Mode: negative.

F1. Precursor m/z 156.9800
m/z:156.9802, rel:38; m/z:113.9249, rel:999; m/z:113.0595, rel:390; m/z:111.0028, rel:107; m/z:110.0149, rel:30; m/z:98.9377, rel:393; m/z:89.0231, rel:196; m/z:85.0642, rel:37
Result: Reads as inorganic or metal-containing ion. Confidence 0.80. The spectrum may be mixed. tR 28.6 min. CE 21.5.

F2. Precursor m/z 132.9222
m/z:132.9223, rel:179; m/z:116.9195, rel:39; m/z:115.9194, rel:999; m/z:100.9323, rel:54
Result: Reads as inorganic or metal-containing ion. A better scan would help confirm this. Confidence 0.78. tR 28.6 min. CE 21.5.

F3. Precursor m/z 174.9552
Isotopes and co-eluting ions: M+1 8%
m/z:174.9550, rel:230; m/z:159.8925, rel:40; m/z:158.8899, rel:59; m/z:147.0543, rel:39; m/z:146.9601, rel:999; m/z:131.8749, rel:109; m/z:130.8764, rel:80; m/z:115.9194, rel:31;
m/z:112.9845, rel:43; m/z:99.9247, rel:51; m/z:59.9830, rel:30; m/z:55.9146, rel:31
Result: Reads as inorganic or metal-containing ion. Confidence 0.80. tR 28.6 min. CE 21.5.

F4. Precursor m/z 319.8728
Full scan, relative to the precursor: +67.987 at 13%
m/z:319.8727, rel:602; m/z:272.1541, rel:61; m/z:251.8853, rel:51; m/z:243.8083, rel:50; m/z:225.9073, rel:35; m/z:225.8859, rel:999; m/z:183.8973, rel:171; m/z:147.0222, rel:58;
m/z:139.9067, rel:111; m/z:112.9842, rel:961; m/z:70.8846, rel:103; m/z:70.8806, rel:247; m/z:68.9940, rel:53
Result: Reads as inorganic or metal-containing ion. Confidence 0.80. tR 28.6 min. CE 21.5.

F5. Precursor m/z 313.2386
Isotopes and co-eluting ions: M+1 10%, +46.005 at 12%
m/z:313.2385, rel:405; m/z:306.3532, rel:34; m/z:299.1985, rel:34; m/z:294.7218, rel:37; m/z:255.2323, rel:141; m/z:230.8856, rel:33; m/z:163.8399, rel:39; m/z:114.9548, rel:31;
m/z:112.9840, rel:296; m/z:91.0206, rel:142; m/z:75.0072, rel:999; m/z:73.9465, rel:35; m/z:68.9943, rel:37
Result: C18H33O4-; most likely C18H34O4 as [M-H]-. No structure assigned. Some main peaks are unassigned, so the spectrum may be mixed. tR 28.6 min. CE 21.5.

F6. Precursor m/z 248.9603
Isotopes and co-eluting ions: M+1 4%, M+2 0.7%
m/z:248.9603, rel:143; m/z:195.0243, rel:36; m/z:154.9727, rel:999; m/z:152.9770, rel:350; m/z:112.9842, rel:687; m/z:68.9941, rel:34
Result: Reads as inorganic or metal-containing ion. Confidence 0.80. tR 28.6 min. CE 21.5.

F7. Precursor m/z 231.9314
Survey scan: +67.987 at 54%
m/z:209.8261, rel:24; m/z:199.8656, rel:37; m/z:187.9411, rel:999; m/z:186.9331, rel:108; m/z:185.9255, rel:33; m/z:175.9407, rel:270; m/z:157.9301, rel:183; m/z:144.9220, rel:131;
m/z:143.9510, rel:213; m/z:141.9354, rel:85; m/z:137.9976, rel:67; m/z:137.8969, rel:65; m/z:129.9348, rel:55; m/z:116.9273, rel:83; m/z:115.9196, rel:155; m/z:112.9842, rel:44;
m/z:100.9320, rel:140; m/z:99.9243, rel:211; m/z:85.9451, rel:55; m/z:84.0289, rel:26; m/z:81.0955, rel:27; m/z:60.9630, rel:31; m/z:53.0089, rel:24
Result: Reads as inorganic or metal-containing ion. Confidence 0.80. tR 28.6 min. CE 21.5.

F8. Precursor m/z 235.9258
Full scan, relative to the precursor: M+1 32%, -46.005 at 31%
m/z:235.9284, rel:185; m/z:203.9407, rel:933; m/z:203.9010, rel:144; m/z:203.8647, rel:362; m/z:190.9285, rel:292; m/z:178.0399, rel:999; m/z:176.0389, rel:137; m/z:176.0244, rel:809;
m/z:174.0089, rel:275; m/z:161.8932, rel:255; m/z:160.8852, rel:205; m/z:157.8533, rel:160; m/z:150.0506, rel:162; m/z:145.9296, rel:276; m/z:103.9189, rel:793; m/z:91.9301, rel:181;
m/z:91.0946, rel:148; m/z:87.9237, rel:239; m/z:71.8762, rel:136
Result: Reads as inorganic or metal-containing ion. Confidence 0.80. tR 28.6 min. CE 21.5.

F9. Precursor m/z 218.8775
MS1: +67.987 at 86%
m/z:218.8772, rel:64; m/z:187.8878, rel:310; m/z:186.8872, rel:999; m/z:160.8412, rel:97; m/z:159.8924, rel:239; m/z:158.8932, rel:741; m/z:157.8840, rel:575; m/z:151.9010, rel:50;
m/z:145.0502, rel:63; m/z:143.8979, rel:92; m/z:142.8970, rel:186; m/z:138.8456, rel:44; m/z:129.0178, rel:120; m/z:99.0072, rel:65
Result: Reads as inorganic or metal-containing ion. Confidence 0.80. tR 28.6 min. CE 21.5.

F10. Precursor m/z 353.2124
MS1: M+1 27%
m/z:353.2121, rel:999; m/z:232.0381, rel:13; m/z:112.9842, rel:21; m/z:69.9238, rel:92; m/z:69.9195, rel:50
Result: Ion formula probably C23H29O3-. A better scan would help confirm this. tR 28.6 min. CE 21.5.

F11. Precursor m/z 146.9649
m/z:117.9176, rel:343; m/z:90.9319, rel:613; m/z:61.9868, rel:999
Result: Reads as inorganic or metal-containing ion. A better scan would help confirm this. Confidence 0.78. The spectrum may be mixed. tR 28.6 min. CE 21.5.

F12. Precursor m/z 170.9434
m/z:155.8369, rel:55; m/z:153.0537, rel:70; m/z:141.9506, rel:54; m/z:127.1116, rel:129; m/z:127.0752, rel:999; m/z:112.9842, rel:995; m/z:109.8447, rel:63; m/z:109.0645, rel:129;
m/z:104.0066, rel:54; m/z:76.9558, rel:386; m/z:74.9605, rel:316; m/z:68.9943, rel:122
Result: Reads as inorganic or metal-containing ion. Confidence 0.80. The spectrum may be mixed. tR 28.6 min. CE 21.5.

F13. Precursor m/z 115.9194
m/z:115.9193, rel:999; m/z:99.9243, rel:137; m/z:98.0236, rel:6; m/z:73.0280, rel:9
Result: Reads as inorganic or metal-containing ion. Confidence 0.80. tR 28.6 min. CE 21.5.

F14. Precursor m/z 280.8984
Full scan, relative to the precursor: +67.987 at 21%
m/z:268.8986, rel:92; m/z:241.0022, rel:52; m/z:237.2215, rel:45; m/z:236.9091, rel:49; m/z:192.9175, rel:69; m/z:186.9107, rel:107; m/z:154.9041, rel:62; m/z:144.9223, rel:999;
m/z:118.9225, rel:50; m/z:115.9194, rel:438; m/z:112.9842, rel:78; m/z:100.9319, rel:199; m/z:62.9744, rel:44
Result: Reads as inorganic or metal-containing ion. Confidence 0.80. tR 28.7 min. CE 21.5.

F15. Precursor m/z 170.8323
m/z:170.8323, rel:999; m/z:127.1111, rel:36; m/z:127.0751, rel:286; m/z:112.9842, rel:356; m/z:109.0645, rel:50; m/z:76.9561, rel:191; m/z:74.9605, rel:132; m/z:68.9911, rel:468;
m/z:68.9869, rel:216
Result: Reads as inorganic or metal-containing ion. Confidence 0.80. The spectrum may be mixed. tR 28.7 min. CE 21.5.

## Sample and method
Organism or sample type: Solanum lycopersicum
MS platform: Thermo Q Exactive Plus Orbitrap
Preparation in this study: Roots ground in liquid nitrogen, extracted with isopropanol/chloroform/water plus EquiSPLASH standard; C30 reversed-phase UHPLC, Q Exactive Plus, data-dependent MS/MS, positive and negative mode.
Sample metadata: method: C30 reversed phase, negative mode; strain: Moneymaker; material: roots; extract: isopropanol/chloroform/methanol lipid extraction; treatment: hypoxia (48 h waterlogging)
Study: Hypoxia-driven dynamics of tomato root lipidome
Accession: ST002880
